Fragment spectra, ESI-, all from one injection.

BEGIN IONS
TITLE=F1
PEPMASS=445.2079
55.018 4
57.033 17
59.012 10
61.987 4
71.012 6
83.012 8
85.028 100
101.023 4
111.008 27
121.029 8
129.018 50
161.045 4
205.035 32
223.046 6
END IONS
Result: Ion C21H33O10-, likely [M-H]- of C21H34O10; structure open. CE 27.5.

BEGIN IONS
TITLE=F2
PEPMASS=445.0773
59.012 7
73.028 3
109.028 5
133.028 18
151.058 7
175.039 7
177.019 6
195.047 7
298.047 5
299.055 4
311.056 100 C17H11O6- (loss of C4H6O5)
312.059 10
327.051 6
355.045 10
END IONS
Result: Ion C21H17O11-, likely [M-H]- of C21H18O11; structure open. CE 27.5.

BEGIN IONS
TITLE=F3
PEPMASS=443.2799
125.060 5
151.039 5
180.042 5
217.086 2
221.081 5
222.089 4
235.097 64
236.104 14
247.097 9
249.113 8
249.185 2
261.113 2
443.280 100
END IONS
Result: Ion formula C27H39O5-; adduct and structure open. CE 27.5.

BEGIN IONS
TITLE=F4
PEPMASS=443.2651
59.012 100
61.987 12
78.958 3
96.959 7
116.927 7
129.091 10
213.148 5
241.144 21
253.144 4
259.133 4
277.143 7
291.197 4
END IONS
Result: Ion formula probably C23H39O8-. CE 27.5.

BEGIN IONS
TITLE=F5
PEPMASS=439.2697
59.012 5
109.065 4
123.044 4
123.080 4
125.096 7
128.034 56
129.038 15
163.112 5
165.127 3
207.102 3
211.133 3
221.153 5
226.120 9
329.248 11 C22H33O2- (loss of C2H6O5)
347.258 5
355.227 6
373.238 20 C23H33O4- (loss of CH6O3)
374.241 3
391.249 30 C23H35O5- (loss of CH4O2)
392.252 4
403.250 6 C24H35O5- (loss of 2 H2O)
409.259 100 C23H37O6- (loss of CH2O)
410.263 14
421.259 41
422.263 7
439.270 22 C24H39O7- (precursor)
END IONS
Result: Ion C24H39O7-, likely [M-H]- of C24H40O7; structure open. CE 27.5.

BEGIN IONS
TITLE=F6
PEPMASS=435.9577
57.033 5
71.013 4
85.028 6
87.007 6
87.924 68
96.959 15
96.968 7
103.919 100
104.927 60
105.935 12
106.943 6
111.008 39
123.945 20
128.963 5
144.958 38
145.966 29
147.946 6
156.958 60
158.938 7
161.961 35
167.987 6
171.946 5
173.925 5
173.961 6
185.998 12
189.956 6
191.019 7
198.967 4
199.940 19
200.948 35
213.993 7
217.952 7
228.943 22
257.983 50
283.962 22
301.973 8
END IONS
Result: Reads as inorganic or metal-containing ion. CE 27.5.

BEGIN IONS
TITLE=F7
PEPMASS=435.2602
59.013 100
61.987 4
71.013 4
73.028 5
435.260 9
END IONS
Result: Formula candidates: C22H35N4O5- 0.49. CE 27.5.

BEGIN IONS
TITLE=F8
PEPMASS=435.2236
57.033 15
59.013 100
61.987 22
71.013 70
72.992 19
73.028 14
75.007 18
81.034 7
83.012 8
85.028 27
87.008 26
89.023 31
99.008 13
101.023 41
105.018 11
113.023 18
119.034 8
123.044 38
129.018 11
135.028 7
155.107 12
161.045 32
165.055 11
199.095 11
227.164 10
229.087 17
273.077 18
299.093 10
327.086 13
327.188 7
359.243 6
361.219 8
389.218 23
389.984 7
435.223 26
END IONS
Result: Ion formula probably C20H35O10-. CE 27.5.

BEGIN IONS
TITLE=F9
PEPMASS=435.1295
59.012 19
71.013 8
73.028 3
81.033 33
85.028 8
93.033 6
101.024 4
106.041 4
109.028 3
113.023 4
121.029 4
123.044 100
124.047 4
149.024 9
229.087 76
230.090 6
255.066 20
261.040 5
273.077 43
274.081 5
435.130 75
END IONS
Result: Ion formula probably C21H23O10-. The call may need more than this one scan. CE 27.5.

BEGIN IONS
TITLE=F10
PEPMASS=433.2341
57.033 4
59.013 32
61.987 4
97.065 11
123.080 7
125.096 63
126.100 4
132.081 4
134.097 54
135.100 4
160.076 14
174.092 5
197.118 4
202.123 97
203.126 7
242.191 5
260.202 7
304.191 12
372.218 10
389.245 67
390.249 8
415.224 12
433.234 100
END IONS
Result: Losses from the precursor: H2O to 415.224, CO2 to 389.245, C5H7NO3 to 304.191. CE 27.5.

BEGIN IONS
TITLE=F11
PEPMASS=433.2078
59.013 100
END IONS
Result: Ion formula C20H33O10-; adduct and structure open. CE 27.5.

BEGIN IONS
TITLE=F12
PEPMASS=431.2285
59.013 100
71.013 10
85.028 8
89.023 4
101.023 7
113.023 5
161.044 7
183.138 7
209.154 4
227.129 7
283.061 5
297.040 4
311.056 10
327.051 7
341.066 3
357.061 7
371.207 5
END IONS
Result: Ion formula probably C21H35O9-. The call may need more than this one scan. CE 27.5.

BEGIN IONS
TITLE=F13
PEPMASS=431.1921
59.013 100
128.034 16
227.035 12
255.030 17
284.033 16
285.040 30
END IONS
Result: Ion formula probably C20H31O10-. CE 27.5.

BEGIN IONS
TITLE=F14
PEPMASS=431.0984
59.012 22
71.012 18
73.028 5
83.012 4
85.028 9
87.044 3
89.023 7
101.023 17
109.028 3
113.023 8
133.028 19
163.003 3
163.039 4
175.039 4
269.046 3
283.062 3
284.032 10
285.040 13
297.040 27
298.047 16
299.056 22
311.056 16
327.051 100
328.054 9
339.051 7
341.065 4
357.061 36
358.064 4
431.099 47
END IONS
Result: Ion formula C21H19O10-; adduct and structure open. CE 27.5.

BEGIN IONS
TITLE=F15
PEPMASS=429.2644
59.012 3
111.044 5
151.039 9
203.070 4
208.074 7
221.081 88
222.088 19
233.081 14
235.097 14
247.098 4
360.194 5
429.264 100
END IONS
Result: Ion C26H37O5-, likely [M-H]- of C26H38O5; structure open. CE 27.5.

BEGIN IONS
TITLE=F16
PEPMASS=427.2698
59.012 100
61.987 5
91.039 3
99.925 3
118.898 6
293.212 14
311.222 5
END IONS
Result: Ion formula probably C23H39O7-. CE 27.5.

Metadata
Source given for the study: Passiflora edulis
Mass spectrometer: Q Exactive
Title: Reference metabolome of Passiflora edulis, several tissues, redundant spectra removed
